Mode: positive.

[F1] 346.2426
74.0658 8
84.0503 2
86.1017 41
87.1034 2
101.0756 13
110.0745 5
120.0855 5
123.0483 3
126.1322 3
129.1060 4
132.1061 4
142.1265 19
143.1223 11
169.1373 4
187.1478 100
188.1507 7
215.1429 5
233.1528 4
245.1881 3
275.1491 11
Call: Tentative composition C21H32NO3+. A better scan would help confirm this. Confidence 0.56. Eluted at 3.4 min.
Annotated peaks: 187.1478: C14H19+ | 215.1429: C15H19O+

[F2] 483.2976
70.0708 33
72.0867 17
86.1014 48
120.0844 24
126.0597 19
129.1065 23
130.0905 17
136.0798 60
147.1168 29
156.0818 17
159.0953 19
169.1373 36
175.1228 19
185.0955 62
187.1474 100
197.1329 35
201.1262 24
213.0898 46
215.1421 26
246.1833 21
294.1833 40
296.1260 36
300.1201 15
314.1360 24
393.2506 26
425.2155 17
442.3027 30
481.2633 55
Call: No annotation. Eluted at 3.5 min.

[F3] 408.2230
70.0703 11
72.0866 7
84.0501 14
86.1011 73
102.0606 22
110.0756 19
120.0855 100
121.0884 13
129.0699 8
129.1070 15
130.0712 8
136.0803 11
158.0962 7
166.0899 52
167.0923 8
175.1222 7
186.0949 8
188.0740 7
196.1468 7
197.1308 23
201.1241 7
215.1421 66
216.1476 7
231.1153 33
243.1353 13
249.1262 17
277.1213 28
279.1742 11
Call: No confident match or formula. Eluted at 3.6 min.

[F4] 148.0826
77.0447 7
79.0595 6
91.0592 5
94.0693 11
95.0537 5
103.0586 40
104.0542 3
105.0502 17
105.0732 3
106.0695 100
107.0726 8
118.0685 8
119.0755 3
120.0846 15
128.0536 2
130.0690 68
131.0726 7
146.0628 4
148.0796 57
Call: C6H14NOS+; most likely C6H13NOS as [M+H]+. No structure assigned. Confidence 0.83. Eluted at 3.7 min.
Annotated peaks: 91.0592: C4H11S+ (loss of C2H3NO) | 103.0586: C5H11S+ (loss of CH3NO) | 106.0695: C4H12NS+ (loss of C2H2O) | 118.0685: C5H12NS+ (loss of CH2O) | 120.0846: C5H14NS+ (loss of CO) | 130.0690: C6H12NS+ (loss of H2O) | 148.0796: C6H14NOS+ (precursor)

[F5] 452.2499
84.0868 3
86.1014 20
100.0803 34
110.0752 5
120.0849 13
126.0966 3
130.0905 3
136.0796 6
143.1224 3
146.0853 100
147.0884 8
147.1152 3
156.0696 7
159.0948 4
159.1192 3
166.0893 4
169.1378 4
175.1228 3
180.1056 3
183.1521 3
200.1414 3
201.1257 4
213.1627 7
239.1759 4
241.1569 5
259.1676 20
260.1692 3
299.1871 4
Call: Tentative composition C20H38NO10+. The call may need more than this one scan. Some main peaks are unassigned, so the spectrum may be mixed. Eluted at 3.7 min.

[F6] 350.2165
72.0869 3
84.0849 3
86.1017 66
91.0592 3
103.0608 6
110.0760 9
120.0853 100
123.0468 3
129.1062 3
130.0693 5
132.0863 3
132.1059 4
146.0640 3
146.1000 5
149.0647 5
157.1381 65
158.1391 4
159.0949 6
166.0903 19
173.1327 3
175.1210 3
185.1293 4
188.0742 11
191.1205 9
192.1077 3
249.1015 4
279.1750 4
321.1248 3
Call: Tentative composition C20H32NO2S+. A better scan would help confirm this. Some main peaks are unassigned, so the spectrum may be mixed. Eluted at 3.7 min.

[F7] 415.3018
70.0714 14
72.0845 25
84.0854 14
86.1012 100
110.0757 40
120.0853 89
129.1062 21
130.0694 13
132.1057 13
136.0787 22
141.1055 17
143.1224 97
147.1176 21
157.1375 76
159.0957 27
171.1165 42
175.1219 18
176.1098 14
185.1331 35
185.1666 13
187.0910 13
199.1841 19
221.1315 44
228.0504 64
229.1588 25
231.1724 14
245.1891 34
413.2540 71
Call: No confident match or formula. Eluted at 3.8 min.

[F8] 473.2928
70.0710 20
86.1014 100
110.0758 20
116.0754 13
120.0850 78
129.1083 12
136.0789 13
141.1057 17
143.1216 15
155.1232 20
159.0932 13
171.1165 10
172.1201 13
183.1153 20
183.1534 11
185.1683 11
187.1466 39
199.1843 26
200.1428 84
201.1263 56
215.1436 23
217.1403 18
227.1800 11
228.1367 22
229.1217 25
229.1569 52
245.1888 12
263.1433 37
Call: No confident match or formula. Eluted at 3.9 min.

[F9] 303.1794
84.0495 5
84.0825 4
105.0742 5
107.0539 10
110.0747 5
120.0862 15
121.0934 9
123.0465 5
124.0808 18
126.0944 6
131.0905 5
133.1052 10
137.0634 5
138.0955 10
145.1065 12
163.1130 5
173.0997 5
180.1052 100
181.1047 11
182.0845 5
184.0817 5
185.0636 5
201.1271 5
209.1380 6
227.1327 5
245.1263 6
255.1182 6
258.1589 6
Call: Tentative composition C11H23N6O4+. The call may need more than this one scan. Some main peaks are unassigned, so the spectrum may be mixed. Eluted at 3.9 min.

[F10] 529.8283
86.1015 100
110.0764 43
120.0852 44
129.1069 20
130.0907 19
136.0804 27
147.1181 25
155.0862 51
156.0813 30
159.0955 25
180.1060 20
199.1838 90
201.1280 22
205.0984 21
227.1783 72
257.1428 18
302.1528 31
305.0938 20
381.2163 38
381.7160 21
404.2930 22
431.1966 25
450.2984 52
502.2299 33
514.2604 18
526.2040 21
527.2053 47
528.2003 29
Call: Unknown. Eluted at 4.0 min.

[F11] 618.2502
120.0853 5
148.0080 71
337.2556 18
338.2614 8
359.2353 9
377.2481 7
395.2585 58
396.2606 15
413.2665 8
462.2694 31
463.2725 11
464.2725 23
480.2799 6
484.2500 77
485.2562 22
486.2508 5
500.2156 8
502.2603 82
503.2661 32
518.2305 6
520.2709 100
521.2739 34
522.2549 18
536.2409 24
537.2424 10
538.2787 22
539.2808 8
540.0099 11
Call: Tentative composition C26H46NNaO10PS+. Confidence 0.58. Eluted at 4.3 min.
Structure candidates for C26H46NO10PS [M+Na]+, most likely first: CC(CCC(=O)NCCS(=O)(=O)O)C1CCC2C3C(O)CC4CC(OP(=O)(O)O)CCC4(C)C3CC(O)C12C, p=0.15 | other, p=0.85
Annotated peaks: 120.0853: C5H14NS+ | 148.0080: C4H6NO3S+

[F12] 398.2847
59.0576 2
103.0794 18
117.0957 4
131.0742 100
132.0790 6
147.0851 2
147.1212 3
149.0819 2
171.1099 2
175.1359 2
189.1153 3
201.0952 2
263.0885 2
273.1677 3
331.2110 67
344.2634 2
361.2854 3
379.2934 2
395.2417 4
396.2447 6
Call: Formula candidates: C21H40N3O2S+ 0.10. Eluted at 4.5 min.

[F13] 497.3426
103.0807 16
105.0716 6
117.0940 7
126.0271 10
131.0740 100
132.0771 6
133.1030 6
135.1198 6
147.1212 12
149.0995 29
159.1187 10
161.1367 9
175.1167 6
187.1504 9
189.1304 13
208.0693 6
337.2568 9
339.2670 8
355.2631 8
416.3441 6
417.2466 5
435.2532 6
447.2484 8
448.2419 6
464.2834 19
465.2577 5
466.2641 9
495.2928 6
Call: Tentative composition C27H49N2O4S+. Another ion of the same compound would help confirm this. Confidence 0.58. Eluted at 5.3 min.
Annotated peaks: 105.0716: C8H9+ | 133.1030: C10H13+ | 147.1212: C8H19S+ | 149.0995: C7H17OS+ | 159.1187: C12H15+ | 161.1367: C9H21S+ | 175.1167: C9H19OS+ | 187.1504: C14H19+ | 339.2670: C19H35N2O3+

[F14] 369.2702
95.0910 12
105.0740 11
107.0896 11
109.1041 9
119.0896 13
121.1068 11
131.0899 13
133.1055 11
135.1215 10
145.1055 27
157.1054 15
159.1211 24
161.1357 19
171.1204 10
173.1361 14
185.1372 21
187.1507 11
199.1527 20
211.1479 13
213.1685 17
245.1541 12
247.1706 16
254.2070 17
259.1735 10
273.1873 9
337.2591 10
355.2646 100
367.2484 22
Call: Formula candidates: C19H37N4OS+ 0.10. Eluted at 5.6 min.

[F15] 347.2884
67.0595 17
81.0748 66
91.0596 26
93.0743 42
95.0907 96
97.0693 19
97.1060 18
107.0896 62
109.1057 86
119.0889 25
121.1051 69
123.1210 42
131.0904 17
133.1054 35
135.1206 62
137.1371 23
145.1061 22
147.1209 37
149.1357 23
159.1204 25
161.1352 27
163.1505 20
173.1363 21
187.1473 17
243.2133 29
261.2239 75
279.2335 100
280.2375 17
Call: No confident match or formula. Eluted at 5.6 min.

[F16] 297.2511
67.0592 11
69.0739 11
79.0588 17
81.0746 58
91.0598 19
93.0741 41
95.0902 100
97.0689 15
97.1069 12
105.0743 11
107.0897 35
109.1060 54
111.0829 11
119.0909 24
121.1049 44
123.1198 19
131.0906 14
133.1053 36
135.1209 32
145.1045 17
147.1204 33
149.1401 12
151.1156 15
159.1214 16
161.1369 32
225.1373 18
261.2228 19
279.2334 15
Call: No confident match or formula. Eluted at 5.8 min.

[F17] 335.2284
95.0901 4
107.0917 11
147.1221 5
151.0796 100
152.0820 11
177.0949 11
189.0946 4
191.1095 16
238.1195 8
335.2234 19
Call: Formula candidates: C17H35O4S+ 0.33. Eluted at 6.1 min.

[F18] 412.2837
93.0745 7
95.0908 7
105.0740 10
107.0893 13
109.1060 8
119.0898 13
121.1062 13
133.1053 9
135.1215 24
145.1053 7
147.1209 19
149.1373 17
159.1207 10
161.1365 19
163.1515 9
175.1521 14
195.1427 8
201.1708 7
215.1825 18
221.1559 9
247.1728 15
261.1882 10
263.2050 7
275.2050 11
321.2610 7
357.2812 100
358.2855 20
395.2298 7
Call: Tentative composition C26H38NO3+. The call may need more than this one scan. Eluted at 6.3 min.

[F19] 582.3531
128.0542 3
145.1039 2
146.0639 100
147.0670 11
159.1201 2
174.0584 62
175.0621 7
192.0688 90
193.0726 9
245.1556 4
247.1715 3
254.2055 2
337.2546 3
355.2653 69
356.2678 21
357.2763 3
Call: Tentative composition C30H50N3O6S+. What was isolated is the M+2 isotope of that ion. Confidence 0.57. Eluted at 6.3 min.

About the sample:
Organism or sample type: Mus musculus
MS platform: impact
Treatment: uninfected control
Extract: 50% methanol
Method: LC-MS C18 positive ESI, maXis Impact
Health: healthy
Latitude and longitude as deposited: 32.84 N, 117.26 W
Material: feces
Infection phase: post
Time: day 24 post-infection
